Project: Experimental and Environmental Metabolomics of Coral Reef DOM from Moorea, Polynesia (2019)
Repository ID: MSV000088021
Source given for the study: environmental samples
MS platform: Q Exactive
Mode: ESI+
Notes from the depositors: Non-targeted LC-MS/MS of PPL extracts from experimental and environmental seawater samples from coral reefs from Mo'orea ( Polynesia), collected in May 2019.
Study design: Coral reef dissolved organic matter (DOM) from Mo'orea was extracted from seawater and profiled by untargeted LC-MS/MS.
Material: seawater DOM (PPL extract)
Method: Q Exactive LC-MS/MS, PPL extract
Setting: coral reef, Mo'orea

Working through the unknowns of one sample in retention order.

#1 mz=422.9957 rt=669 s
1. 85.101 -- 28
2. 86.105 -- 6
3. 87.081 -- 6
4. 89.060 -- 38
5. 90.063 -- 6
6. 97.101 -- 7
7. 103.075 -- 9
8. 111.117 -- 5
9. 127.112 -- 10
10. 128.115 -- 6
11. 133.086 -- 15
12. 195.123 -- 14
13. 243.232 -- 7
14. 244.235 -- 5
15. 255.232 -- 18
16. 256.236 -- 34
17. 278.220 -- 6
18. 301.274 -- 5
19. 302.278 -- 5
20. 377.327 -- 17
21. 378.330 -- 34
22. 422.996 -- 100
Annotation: By mass alone: 133.086 C6H13O3+, 127.112 C8H15O+, 111.117 C8H15+, 103.075 C5H11O2+, 97.101 C7H13+, 89.060 C4H9O2+, 87.081 C5H11O+, 85.101 C6H13+. Possible markers: 133.086 (polyethylene glycol unit), 89.060 (polyethylene glycol unit).

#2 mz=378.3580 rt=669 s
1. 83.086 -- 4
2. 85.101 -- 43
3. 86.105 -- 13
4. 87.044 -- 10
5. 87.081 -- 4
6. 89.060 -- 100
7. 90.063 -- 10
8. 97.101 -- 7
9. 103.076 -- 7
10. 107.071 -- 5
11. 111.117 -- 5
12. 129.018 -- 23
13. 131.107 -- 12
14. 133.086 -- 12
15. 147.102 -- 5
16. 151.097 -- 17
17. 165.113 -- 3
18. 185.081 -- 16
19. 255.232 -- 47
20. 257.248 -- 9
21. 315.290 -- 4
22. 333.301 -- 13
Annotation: Tentatively 2-[2-(2-pentadecoxyethoxy)ethoxy]ethanol, CCCCCCCCCCCCCCCOCCOCCOCCO or a related isomer (C21H44O4, [M+NH4]+). Likely class: Organooxygen compounds.
Possible structures for C21H44O4 [M+NH4]+ (probability): 0.28 2-[2-(2-pentadecoxyethoxy)ethoxy]ethanol, CCCCCCCCCCCCCCCOCCOCCOCCO | 0.72 other
Peak formulas, by exact mass: 83.086 C6H11+ | 85.101 C6H13+ | 87.044 C4H7O2+ | 97.101 C7H13+ | 103.076 C5H11O2+ | 107.071 C4H11O3+ | 111.117 C8H15+ | 131.107 C7H15O2+ | 147.102 C7H15O3+ | 151.097 C6H15O4+ | 315.290 C19H39O3+ loss of C2H9NO | 333.301 C19H41O4+ loss of C2H7N

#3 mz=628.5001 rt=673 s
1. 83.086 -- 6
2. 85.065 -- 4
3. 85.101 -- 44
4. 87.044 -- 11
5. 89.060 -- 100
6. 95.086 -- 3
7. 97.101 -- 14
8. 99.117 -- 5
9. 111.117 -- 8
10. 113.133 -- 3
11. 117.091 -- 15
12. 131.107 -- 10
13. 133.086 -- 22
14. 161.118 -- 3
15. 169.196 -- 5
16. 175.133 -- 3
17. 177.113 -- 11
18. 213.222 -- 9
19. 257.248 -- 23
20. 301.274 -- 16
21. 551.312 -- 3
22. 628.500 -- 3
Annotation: Tentatively CCCCCCCCCCCCCCOCCOCCOCCOCCOCCOCCOCCOCCOCCO or a related isomer (C32H66O10, [M+NH4]+). Likely class: Organooxygen compounds.
Peak formulas, by exact mass: 83.086 C6H11+ | 85.101 C6H13+ | 87.044 C4H7O2+ | 89.060 C4H9O2+ | 97.101 C7H13+ | 99.117 C7H15+ | 111.117 C8H15+ | 117.091 C6H13O2+ | 131.107 C7H15O2+ | 133.086 C6H13O3+ | 169.196 C12H25+ | 177.113 C8H17O4+ | 213.222 C14H29O+ | 257.248 C16H33O2+ | 301.274 C18H37O3+ | 628.500 C32H70NO10+ (precursor)

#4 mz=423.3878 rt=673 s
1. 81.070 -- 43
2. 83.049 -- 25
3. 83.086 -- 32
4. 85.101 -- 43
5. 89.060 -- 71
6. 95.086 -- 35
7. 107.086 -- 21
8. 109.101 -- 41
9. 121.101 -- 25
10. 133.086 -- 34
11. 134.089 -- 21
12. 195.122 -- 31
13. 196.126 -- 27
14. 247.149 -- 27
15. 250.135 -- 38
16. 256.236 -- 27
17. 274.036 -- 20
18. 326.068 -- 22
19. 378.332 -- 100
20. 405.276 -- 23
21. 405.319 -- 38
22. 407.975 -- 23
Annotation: Ion formula probably C23H52NO5+. What was isolated is the M+1 isotope of that ion.

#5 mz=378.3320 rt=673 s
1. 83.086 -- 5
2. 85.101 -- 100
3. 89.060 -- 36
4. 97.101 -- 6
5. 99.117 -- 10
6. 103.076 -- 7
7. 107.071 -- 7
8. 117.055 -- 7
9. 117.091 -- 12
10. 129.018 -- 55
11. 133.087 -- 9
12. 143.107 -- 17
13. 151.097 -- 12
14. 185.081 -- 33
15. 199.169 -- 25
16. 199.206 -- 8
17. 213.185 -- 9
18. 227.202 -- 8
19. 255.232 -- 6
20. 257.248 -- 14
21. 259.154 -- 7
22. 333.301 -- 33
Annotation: By mass alone: 151.097 C6H15O4+, 143.107 C8H15O2+, 133.087 C6H13O3+, 129.018 C5H5O4+, 117.091 C6H13O2+, 117.055 C5H9O3+, 107.071 C4H11O3+, 103.076 C5H11O2+, 99.117 C7H15+, 97.101 C7H13+, 89.060 C4H9O2+, 85.101 C6H13+, 83.086 C6H11+. Possible markers: 89.060 (polyethylene glycol unit).

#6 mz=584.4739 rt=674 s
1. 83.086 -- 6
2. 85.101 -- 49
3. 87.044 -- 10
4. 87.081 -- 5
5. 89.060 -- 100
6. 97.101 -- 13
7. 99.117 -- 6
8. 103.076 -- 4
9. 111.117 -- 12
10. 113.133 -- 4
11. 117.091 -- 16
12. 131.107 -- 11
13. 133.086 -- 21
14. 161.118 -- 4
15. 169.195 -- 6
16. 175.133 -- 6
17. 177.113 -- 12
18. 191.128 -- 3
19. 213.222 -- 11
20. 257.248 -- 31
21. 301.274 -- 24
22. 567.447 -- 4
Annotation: Tentatively CCCCCCCCOCCOCCOCCOCCOCCOCCOCCOCCOCCCCCC or a related isomer (C30H62O9, [M+NH4]+). Likely class: Organooxygen compounds.
Peak formulas, by exact mass: 83.086 C6H11+ | 85.101 C6H13+ | 87.044 C4H7O2+ | 87.081 C5H11O+ | 89.060 C4H9O2+ | 97.101 C7H13+ | 99.117 C7H15+ | 103.076 C5H11O2+ | 111.117 C8H15+ | 117.091 C6H13O2+ | 131.107 C7H15O2+ | 133.086 C6H13O3+ | 161.118 C8H17O3+ | 169.195 C12H25+ | 175.133 C9H19O3+ | 177.113 C8H17O4+ | 213.222 C14H29O+ | 257.248 C16H33O2+ | 301.274 C18H37O3+

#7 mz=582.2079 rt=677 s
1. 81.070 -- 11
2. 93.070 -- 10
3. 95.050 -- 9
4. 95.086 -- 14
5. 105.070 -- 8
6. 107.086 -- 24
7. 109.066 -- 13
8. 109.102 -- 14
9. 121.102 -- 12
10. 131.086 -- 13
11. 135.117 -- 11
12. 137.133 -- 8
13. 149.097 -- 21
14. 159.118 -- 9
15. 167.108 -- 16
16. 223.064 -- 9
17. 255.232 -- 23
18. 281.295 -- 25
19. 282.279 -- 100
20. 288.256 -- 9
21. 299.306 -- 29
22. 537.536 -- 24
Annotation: Likely siloxane background ion. A better scan would help confirm this.

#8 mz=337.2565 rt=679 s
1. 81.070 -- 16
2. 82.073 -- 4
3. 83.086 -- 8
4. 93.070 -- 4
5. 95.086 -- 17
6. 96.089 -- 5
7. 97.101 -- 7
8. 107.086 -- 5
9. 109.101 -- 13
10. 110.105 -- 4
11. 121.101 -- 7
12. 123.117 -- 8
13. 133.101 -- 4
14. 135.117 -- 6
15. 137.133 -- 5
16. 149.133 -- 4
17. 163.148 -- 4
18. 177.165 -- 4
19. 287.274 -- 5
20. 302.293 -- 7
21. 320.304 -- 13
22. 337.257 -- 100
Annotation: By mass alone: 163.148 C12H19+, 149.133 C11H17+, 137.133 C10H17+, 135.117 C10H15+, 133.101 C10H13+, 123.117 C9H15+, 121.101 C9H13+, 109.101 C8H13+, 107.086 C8H11+, 97.101 C7H13+, 95.086 C7H11+, 93.070 C7H9+, 83.086 C6H11+, 81.070 C6H9+.

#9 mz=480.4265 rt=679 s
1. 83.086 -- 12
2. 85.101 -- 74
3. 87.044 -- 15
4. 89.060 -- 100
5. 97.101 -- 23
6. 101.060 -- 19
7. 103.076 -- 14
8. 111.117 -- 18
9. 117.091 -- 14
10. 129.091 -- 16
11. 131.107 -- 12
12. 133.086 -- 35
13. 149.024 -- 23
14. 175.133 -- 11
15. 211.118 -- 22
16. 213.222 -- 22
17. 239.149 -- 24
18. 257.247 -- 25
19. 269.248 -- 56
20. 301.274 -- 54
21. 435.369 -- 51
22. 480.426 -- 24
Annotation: Tentatively CCCCCCCCOCCOCCOCCOCCOCCOCCCCCCCC or a related isomer (C26H54O6, [M+NH4]+).
Peak formulas, by exact mass: 83.086 C6H11+ | 85.101 C6H13+ | 87.044 C4H7O2+ | 97.101 C7H13+ | 101.060 C5H9O2+ | 103.076 C5H11O2+ | 111.117 C8H15+ | 117.091 C6H13O2+ | 129.091 C7H13O2+ | 131.107 C7H15O2+ | 175.133 C9H19O3+ | 211.118 C8H19O6+ | 213.222 C14H29O+ | 239.149 C10H23O6+ | 257.247 C16H33O2+ | 435.369 C24H51O6+ loss of C2H7N | 480.426 C26H58NO6+ (precursor)

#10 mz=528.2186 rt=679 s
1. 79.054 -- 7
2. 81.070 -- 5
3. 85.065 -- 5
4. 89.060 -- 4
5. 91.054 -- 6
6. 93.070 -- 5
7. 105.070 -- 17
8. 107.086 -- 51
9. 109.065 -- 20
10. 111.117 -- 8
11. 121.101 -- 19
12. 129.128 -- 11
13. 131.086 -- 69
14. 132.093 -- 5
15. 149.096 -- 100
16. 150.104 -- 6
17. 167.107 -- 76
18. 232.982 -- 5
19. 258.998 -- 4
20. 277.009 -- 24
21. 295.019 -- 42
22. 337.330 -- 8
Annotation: Candidate ion formulas, none certain: C23H34N3O11+ 0.11. By mass alone: 167.107 C10H15O2+, 149.096 C10H13O+, 131.086 C10H11+, 129.128 C8H17O+, 121.101 C9H13+, 111.117 C8H15+, 109.065 C7H9O+, 107.086 C8H11+, 105.070 C8H9+, 93.070 C7H9+, 91.054 C7H7+, 81.070 C6H9+, 79.054 C6H7+.

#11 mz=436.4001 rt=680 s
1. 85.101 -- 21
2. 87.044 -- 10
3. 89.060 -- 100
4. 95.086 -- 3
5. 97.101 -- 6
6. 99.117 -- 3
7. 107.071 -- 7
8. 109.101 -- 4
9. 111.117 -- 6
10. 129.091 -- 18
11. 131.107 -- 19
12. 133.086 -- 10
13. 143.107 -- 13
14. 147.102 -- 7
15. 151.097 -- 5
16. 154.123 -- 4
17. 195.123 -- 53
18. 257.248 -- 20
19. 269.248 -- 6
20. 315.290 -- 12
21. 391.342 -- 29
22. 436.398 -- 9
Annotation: Likely formula C24H50O5 ([M+NH4]+, ion C24H54NO5+).
Possible structures for C24H50O5 [M+NH4]+ (probability): 0.33 2-[2-[2-(2-hexadecoxyethoxy)ethoxy]ethoxy]ethanol, CCCCCCCCCCCCCCCCOCCOCCOCCOCCO | 0.67 other
Peak formulas, by exact mass: 85.101 C6H13+ | 87.044 C4H7O2+ | 97.101 C7H13+ | 107.071 C4H11O3+ | 111.117 C8H15+ | 129.091 C7H13O2+ | 131.107 C7H15O2+ | 143.107 C8H15O2+ | 147.102 C7H15O3+ | 151.097 C6H15O4+ | 154.123 C9H16NO+ | 195.123 C8H19O5+ | 391.342 C22H47O5+ loss of C2H7N | 436.398 C24H54NO5+ (precursor)

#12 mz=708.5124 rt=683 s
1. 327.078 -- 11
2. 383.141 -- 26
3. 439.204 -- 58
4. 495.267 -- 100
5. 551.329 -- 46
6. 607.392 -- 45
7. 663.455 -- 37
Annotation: Candidate ion formulas, none certain: C44H71NO4P+ 0.17. Precursor loses C2H7N to 663.455.

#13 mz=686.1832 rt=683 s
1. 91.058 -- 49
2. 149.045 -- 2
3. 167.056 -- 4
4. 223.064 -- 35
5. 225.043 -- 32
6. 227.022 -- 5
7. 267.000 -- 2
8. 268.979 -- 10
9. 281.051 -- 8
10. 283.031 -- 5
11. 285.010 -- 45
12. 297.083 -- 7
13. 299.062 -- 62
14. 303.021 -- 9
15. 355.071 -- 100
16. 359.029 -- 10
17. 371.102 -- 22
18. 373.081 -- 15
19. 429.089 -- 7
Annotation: Likely siloxane background ion.

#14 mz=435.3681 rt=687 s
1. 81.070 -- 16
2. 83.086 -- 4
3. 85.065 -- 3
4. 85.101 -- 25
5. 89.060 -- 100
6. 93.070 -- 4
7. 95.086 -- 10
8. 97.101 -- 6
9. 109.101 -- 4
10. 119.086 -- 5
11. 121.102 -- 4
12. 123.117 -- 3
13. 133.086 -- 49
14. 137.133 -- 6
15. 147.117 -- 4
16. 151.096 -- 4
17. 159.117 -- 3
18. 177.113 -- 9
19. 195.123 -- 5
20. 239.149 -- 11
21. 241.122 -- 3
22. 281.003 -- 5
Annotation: Tentatively CCCCCCCCCCCCCCOCCOCCOCCOCCOCCO or a related isomer (C24H50O6, [M+H]+). Likely class: Organooxygen compounds.
Possible structures for C24H50O6 [M+H]+ (probability): 0.55 CCCCCCCCCCCCCCOCCOCCOCCOCCOCCO | 0.45 other
Peak formulas, by exact mass: 81.070 C6H9+ | 85.101 C6H13+ | 95.086 C7H11+ | 97.101 C7H13+ | 109.101 C8H13+ | 119.086 C9H11+ | 137.133 C10H17+ | 195.123 C8H19O5+ | 239.149 C10H23O6+ loss of C14H28

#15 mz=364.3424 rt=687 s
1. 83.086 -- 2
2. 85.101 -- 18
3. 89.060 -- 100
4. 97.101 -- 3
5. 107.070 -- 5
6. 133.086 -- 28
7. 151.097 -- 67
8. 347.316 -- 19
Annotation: Tentatively 2-[2-(2-tetradecoxyethoxy)ethoxy]ethanol, CCCCCCCCCCCCCCOCCOCCOCCO or a related isomer (C20H42O4, [M+NH4]+). Likely class: Organooxygen compounds.
Possible structures for C20H42O4 [M+NH4]+ (probability): 0.61 2-[2-(2-tetradecoxyethoxy)ethoxy]ethanol, CCCCCCCCCCCCCCOCCOCCOCCO | 0.39 other
Peak formulas, by exact mass: 85.101 C6H13+ | 107.070 C4H11O3+ | 151.097 C6H15O4+ | 347.316 C20H43O4+ loss of NH3

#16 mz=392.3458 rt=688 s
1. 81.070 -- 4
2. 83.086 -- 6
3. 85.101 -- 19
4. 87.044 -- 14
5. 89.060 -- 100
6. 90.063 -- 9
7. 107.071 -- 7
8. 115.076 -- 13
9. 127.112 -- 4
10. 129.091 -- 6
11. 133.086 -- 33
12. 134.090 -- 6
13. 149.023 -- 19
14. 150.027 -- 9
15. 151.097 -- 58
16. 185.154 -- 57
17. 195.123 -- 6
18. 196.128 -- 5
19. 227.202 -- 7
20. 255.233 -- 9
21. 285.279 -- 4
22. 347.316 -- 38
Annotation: Likely formula C22H46O5 ([M+H]+, ion C22H47O5+). What was isolated is the M+1 isotope of that ion.

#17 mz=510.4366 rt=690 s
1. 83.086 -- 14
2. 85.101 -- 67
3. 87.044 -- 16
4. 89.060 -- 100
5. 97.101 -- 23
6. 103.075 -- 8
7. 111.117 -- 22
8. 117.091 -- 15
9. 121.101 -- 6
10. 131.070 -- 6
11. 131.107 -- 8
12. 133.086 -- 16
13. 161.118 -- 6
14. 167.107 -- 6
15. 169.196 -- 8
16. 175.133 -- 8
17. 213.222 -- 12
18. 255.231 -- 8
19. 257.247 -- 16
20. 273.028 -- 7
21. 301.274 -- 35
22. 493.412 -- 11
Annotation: Tentatively CCCCCCCCCCCCCCCOCCOCCOCCOCCOCCOCCO or a related isomer (C27H56O7, [M+NH4]+). Likely class: Organooxygen compounds.
Peak formulas, by exact mass: 83.086 C6H11+ | 85.101 C6H13+ | 87.044 C4H7O2+ | 97.101 C7H13+ | 103.075 C5H11O2+ | 111.117 C8H15+ | 117.091 C6H13O2+ | 121.101 C9H13+ | 131.070 C6H11O3+ | 131.107 C7H15O2+ | 161.118 C8H17O3+ | 167.107 C10H15O2+ | 169.196 C12H25+ | 175.133 C9H19O3+ | 213.222 C14H29O+ | 257.247 C16H33O2+ | 493.412 C27H57O7+ loss of NH3

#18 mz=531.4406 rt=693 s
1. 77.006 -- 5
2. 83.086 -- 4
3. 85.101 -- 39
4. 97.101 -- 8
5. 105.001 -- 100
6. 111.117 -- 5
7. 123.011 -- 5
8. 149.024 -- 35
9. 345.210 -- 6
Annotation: By mass alone: 111.117 C8H15+, 97.101 C7H13+, 85.101 C6H13+.

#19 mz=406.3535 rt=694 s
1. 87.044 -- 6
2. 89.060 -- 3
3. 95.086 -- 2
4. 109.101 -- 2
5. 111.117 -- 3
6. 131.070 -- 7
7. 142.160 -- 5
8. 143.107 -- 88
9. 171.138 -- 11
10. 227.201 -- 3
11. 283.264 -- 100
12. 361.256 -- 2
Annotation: Composition C22H48NO5+; not identified further. A better scan would help confirm this. Much of the strong signal is not assigned to this ion.

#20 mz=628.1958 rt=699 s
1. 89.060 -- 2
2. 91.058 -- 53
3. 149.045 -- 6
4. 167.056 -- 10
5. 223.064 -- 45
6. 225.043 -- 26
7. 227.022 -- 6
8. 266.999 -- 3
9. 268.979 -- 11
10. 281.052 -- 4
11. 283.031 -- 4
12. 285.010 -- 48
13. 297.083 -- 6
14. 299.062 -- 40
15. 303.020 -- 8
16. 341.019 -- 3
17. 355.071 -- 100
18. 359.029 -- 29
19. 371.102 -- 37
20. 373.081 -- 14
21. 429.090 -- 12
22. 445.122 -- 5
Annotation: Likely siloxane background ion.

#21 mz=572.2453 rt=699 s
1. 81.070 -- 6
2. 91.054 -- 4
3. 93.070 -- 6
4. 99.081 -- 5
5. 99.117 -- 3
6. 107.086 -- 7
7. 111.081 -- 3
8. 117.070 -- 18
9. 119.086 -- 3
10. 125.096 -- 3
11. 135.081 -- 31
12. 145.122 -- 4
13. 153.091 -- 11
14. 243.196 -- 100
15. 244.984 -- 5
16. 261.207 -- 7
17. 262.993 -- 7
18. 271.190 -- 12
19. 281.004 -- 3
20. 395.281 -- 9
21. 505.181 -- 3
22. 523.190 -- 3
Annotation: By mass alone: 153.091 C9H13O2+, 135.081 C9H11O+, 117.070 C9H9+, 107.086 C8H11+, 93.070 C7H9+, 81.070 C6H9+.

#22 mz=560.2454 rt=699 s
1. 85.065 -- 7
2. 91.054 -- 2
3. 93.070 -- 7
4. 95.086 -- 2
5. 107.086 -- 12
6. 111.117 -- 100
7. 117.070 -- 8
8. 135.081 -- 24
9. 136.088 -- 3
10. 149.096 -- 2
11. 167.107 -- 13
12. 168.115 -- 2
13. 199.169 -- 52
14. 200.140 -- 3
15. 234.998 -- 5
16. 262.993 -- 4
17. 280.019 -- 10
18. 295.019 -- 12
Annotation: Candidate ion formulas, none certain: C24H38N3O12+ 0.41. By mass alone: 167.107 C10H15O2+, 135.081 C9H11O+, 117.070 C9H9+, 111.117 C8H15+, 107.086 C8H11+, 93.070 C7H9+, 85.065 C5H9O+.
